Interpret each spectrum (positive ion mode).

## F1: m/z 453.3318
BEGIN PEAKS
453.3332;1000 = C28H46NaO3+ (precursor)
187.0352;823 = C9H8NaO3+
205.0470;76
188.0390;69
END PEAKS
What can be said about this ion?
Best ion formula, uncertain: C28H46NaO3+. (p = 0.58). Eluted at 8.9 min.
Candidates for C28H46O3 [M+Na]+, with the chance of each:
  Cc1c(O)cc2c(c1C=O)OC(C)(CCCC(C)CCCC(C)CCCC(C)C)CC2, p=0.11
  Cc1cc(O)c(C=O)c2c1OC(C)(CCCC(C)CCCC(C)CCCC(C)C)CC2, p=0.10
  CC(=O)c1c(O)ccc2c1OC(C)(CCCC(C)CCCC(C)CCCC(C)C)CC2, p=0.06
  CC(=O)c1cc2c(cc1O)OC(C)(CCCC(C)CCCC(C)CCCC(C)C)CC2, p=0.04
  other, p=0.69

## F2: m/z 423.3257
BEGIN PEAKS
165.0894;1000 = C10H13O2+
205.1209;321 = C13H17O2+
81.0664;302
121.0987;210
109.1063;182
107.0845;174 = C8H11+
166.0930;164
95.0852;156 = C7H11+
163.1465;128 = C12H19+
135.1183;126
137.0944;120 = C9H13O+
149.0942;120 = C10H13O+
203.1069;115
189.1582;97
END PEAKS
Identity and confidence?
Best ion formula, uncertain: C29H43O2+. Class: Prenol lipids. (p = 0.83). Eluted at 8.3 min.

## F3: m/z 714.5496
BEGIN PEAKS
262.2521;1000 = C18H32N+
534.4878;714 = C34H64NO3+
516.4764;689 = C34H62NO2+
696.5399;610 = C40H74NO8+ (H2O lost)
535.4916;367
697.5439;253
517.4799;167
263.2526;150
504.4716;149 = C33H62NO2+
698.5452;121
518.4903;117 = C34H64NO2+
105.0707;89
272.2582;87 = C16H34NO2+
250.2517;86 = C17H32N+
END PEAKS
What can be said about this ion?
Tentatively the lipid HexCer 34:2;O3 (C40H75NO9, [M+H]+). (p = 0.59). Eluted at 8.1 min.

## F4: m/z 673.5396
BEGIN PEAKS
357.2776;1000 = C24H37O2+
279.2305;745 = C18H31O2+
358.2801;528
359.2924;338 = C24H39O2+
671.4841;320
280.2378;233
245.2238;174 = C18H29+
133.1006;146 = C10H13+
281.2451;146 = C18H33O2+
375.2859;146 = C24H39O3+
373.2755;126
297.2407;123 = C18H33O3+
169.1194;121
263.1977;115 = C17H27O2+
END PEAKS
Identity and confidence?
Best ion formula, uncertain: C42H73O6+. (p = 0.82). Eluted at 8.2 min.

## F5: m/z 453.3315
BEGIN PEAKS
187.0352;1000 = C9H8NaO3+
453.3326;873 = C28H46NaO3+ (precursor)
188.0397;76
205.0436;46
END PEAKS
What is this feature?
Best ion formula, uncertain: C28H46NaO3+. (p = 0.58). Eluted at 8.8 min.
Candidates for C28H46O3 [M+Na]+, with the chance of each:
  Cc1c(O)cc2c(c1C=O)OC(C)(CCCC(C)CCCC(C)CCCC(C)C)CC2, p=0.11
  Cc1cc(O)c(C=O)c2c1OC(C)(CCCC(C)CCCC(C)CCCC(C)C)CC2, p=0.10
  CC(=O)c1c(O)ccc2c1OC(C)(CCCC(C)CCCC(C)CCCC(C)C)CC2, p=0.06
  CC(=O)c1cc2c(cc1O)OC(C)(CCCC(C)CCCC(C)CCCC(C)C)CC2, p=0.04
  other, p=0.69

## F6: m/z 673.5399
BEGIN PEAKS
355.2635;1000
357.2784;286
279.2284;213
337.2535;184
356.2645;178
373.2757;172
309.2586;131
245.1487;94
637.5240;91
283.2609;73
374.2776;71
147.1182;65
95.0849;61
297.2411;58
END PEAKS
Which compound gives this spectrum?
Ion formula C42H73O6+; adduct and structure open. This scan alone may not settle the call. Eluted at 8.2 min.

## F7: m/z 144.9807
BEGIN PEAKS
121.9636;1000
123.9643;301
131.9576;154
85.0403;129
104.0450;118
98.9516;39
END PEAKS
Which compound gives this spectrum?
Best ion formula, uncertain: C2H7ClO3P+. This scan alone may not settle the call. Some main peaks are unassigned, so the spectrum may be mixed. Eluted at 8.6 min.

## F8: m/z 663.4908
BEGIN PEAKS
663.4872;1000 = C36H68N2NaO7+ (precursor)
421.2652;152 = C21H38N2NaO5+
576.4557;113
128.0311;63 = C3H7NNaO3+
645.4808;62 = C36H66N2NaO6+ (H2O lost)
334.2337;56
403.2523;32 = C21H36N2NaO4+
335.2364;28
422.2730;28
646.4913;25
577.4628;21
391.2551;18 = C20H36N2NaO4+
660.5768;17
295.2483;15
END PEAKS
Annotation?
Likely formula C36H68N2O7 ([M+Na]+, ion C36H68N2NaO7+). Class: Carboxylic acids and derivatives. (p = 0.74). Eluted at 8.9 min.
Candidates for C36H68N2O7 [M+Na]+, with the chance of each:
  CC(C)CCCCCCCCCCCC(=O)OC(CCCCCCCCCCC(C)C)CC(=O)NCC(=O)NC(CO)C(=O)O, p=0.39
  Topostin D (D640), CCCCCCCCCCCCCC(CC(=O)NCC(=O)NC(CO)C(=O)O)OC(=O)CCCCCCCCCCCC(C)C, p=0.13
  NAGlySer 15:0/16:0, CCCCCCCCCCCCCCC(=O)OC(CCCCCCCC)CCCCCCC(=O)NCC(=O)NC(CO)C(=O)O, p=0.05
  other, p=0.43

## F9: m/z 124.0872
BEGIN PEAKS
124.0873;1000 = C6H10N3+ (precursor)
83.0597;104 = C4H7N2+ (C2H3N lost)
84.0430;39
END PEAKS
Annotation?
Ion formula C6H10N3+; adduct and structure open. This scan alone may not settle the call. (p = 0.97). Eluted at 9.1 min.

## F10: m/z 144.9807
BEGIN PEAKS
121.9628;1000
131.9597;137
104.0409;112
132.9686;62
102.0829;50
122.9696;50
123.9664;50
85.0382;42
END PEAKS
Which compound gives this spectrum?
Reads as inorganic or metal-containing ion. (p = 0.80). Eluted at 8.6 min.

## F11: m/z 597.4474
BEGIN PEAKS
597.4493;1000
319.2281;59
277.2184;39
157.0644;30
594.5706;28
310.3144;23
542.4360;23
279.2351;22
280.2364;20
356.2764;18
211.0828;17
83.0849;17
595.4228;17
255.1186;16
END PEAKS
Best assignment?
Best ion formula, uncertain: C36H62NaO5+. This ion alone may not settle the call. Eluted at 8.4 min.

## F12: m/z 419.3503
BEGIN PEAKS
153.0530;1000 = C8H9O3+
419.3520;559 = C27H47O3+ (precursor)
125.0579;170 = C7H9O2+
141.0516;91
308.2318;33
321.0993;30
154.0513;29
142.0560;26
154.0756;26
99.0030;22
155.0602;21
185.1257;21
111.0572;21
349.1652;20
END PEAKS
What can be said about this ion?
Best ion formula, uncertain: C27H47O3+. This scan alone may not settle the call. (p = 0.73). Eluted at 8.6 min.

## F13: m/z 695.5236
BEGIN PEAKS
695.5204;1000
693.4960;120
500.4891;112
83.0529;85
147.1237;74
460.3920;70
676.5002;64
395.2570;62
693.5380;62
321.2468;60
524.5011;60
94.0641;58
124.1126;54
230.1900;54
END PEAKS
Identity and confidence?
Best ion formula, uncertain: C42H72NaO6+. This ion alone may not settle the call. Eluted at 8.3 min.

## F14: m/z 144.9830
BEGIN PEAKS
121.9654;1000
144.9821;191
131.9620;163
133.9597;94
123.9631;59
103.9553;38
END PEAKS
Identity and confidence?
Best ion formula, uncertain: C5H2N2NaS+. This scan alone may not settle the call. Some main peaks are unassigned, so the spectrum may be mixed. Eluted at 9.1 min.

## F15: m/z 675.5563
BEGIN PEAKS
357.2765;1000 = C24H37O2+
358.2824;385
299.2534;321
283.2641;285
161.1317;157 = C12H17+
263.2331;125
281.2467;118 = C18H33O2+
284.2656;108
147.1142;97
181.1213;96 = C11H17O2+
195.1387;90
265.2545;87
359.2914;85 = C24H39O2+
81.0679;84
END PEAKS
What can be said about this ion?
Likely formula C42H74O6 ([M+H]+, ion C42H75O6+). Class: Steroids and steroid derivatives. (p = 0.84). Eluted at 8.5 min.
Candidates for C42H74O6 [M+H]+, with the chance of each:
  CCCCCCC(O)CCCCCCCCCCC(=O)OC1CCC2(C)C(CCC3C2CC(O)C2(C)C(C(C)CCC(=O)O)CCC32)C1 (in silico), p=0.08
  CCCCCCC(O)CCCCCCCCCCC(=O)OC1CCC2(C)C(C1)CC(O)C1C2CCC2(C)C(C(C)CCC(=O)O)CCC12 (in silico), p=0.06
  other, p=0.86

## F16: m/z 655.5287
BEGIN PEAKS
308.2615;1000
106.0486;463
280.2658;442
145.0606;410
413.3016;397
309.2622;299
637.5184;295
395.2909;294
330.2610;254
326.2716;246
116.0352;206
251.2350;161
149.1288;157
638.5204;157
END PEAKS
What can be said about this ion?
Best ion formula, uncertain: C37H71N2O7+. This scan alone may not settle the call. Eluted at 9.0 min.

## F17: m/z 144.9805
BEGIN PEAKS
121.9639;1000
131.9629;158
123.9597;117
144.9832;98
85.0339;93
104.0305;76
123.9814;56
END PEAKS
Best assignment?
Reads as inorganic or metal-containing ion. (p = 0.80). Eluted at 8.7 min.

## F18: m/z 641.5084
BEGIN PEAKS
294.2429;1000
237.2190;907 = C16H29O+
145.0590;595 = C5H9N2O3+
266.2466;568 = C17H32NO+
106.0473;546
381.2743;495 = C21H37N2O4+
399.2815;461 = C21H39N2O5+
623.4970;427 = C36H67N2O6+ (H2O lost)
312.2523;317 = C18H34NO3+
295.2469;246
382.2733;241
284.2682;205
313.2510;185 = C22H33O+
330.2654;176 = C21H34N2O+•
END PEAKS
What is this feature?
Ion formula C36H69N2O7+; adduct and structure open. Class: Carboxylic acids and derivatives. (p = 1.00). Eluted at 8.8 min.

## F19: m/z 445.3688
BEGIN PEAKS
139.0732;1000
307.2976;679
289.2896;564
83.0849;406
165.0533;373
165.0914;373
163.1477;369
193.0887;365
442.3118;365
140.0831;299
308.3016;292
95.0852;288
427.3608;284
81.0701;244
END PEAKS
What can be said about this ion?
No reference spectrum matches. No confident formula. Fragments with one fitting formula: 163.1477 C12H19+, 95.0852 C7H11+, 83.0849 C6H11+, 81.0701 C6H9+. Eluted at 8.3 min.

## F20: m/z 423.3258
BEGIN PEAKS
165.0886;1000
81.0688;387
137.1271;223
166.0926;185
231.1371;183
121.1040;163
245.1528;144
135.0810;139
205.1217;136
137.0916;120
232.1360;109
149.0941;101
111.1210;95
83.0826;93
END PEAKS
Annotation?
Best ion formula, uncertain: C29H43O2+. Some main peaks are unassigned, so the spectrum may be mixed. Eluted at 8.2 min.

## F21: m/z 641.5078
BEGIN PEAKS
294.2405;1000 = C18H32NO2+
237.2205;835 = C16H29O+
381.2767;404
106.0484;397 = C3H8NO3+
399.2822;303 = C21H39N2O5+
312.2481;217
145.0566;214
83.0836;206
238.2253;161
266.2428;160
295.2438;155
624.4973;134
330.2600;126 = C18H36NO4+
623.5032;114
END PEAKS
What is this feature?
Likely formula C36H68N2O7 ([M+H]+, ion C36H69N2O7+). Class: Carboxylic acids and derivatives. (p = 0.96). Eluted at 8.8 min.
Candidates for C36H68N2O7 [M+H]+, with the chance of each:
  Topostin D (D640), CCCCCCCCCCCCCC(CC(=O)NCC(=O)NC(CO)C(=O)O)OC(=O)CCCCCCCCCCCC(C)C, p=0.21
  CC(C)CCCCCCCCCCCC(=O)OC(CCCCCCCCCCC(C)C)CC(=O)NCC(=O)NC(CO)C(=O)O, p=0.20
  NAGlySer 15:0/16:0, CCCCCCCCCCCCCCC(=O)OC(CCCCCCCC)CCCCCCC(=O)NCC(=O)NC(CO)C(=O)O, p=0.13
  other, p=0.46

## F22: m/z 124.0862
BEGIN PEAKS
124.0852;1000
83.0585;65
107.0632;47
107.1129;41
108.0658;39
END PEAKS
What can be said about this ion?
Ion formula C6H10N3+; adduct and structure open. This scan alone may not settle the call. Eluted at 8.7 min.

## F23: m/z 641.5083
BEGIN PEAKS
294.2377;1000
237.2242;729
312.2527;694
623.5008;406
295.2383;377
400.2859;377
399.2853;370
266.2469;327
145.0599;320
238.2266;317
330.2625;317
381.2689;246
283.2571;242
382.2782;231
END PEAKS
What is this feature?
Ion formula C36H69N2O7+; adduct and structure open. Eluted at 8.9 min.

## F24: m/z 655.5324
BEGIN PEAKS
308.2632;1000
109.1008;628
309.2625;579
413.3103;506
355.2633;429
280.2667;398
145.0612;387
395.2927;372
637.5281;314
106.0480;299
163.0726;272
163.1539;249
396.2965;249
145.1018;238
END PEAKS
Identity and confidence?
Best ion formula, uncertain: C42H71O5+. This scan alone may not settle the call. Some main peaks are unassigned, so the spectrum may be mixed. Eluted at 9.1 min.

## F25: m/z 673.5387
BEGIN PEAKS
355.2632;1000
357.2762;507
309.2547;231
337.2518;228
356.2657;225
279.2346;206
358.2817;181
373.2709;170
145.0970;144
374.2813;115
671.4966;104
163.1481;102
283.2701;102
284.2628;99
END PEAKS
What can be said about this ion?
Ion formula C42H73O6+; adduct and structure open. This scan alone may not settle the call. Eluted at 8.2 min.

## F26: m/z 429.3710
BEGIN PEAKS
429.3698;1000 = C29H49O2+ (precursor)
165.0891;729 = C10H13O2+
177.0889;173 = C11H13O2+
137.0935;113
95.0854;112 = C7H11+
163.1101;101 = C11H15O+
303.2281;98 = C20H31O2+
115.0519;94
179.1060;89 = C11H15O2+
219.1399;89
109.0988;82
427.3502;79
151.0748;73 = C9H11O2+
167.0671;73
END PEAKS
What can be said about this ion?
Best ion formula, uncertain: C29H49O2+. (p = 0.62). Eluted at 8.9 min.
Candidates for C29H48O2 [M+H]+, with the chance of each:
  Cc1c(C)c2c(c(C)c1O)C=CC(C)(CCCC(C)CCCC(C)CCCC(C)C)O2, p=0.42
  C=C(C)C(CCC(C)CCCC(C)C)CCC1(C)CCc2c(C)c(O)c(C)c(C)c2O1, p=0.04
  other, p=0.54

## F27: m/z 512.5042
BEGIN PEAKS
494.4915;1000 = C32H64NO2+ (H2O lost)
270.2799;262
242.2466;237 = C15H32NO+
288.2901;230
252.2697;202
512.4986;201 = C32H66NO3+ (precursor)
495.5086;192
476.4900;104
253.2775;84
271.2830;72
289.2944;52
241.2601;45
492.4720;45
491.7885;35
END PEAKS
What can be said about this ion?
Tentatively the lipid Cer 32:0;O2 (C32H65NO3, [M+H]+). This scan alone may not settle the call. (p = 0.54). Eluted at 9.0 min.

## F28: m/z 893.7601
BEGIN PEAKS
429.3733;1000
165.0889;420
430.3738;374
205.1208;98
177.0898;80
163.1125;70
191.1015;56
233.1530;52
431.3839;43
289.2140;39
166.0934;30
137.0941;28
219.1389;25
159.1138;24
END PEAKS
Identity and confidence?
Best ion formula, uncertain: C58H101O6+. This scan alone may not settle the call. Eluted at 8.7 min.

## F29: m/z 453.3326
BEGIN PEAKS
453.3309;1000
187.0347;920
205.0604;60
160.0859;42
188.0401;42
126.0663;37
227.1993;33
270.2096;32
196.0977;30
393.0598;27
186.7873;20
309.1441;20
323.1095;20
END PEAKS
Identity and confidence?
Best ion formula, uncertain: C30H45O3+. This scan alone may not settle the call. Eluted at 8.8 min.

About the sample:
Species: Homo sapiens
Mass spectrometer: maXis
Material: feces
Method: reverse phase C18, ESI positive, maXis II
Extract: methanol-water (1:1)
Clinical group: healthy
Project: twin study
Keywords: fecal, NAFLD, twins
